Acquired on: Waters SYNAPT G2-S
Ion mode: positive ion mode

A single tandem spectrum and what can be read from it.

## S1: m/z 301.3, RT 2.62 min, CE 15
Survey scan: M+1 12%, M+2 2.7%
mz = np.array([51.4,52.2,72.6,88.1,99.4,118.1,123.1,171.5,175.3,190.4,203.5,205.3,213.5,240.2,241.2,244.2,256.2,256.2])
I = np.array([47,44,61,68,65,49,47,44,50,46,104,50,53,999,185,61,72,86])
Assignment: Ion formula probably C21H33O+. This spectrum alone may not be enough to confirm it.
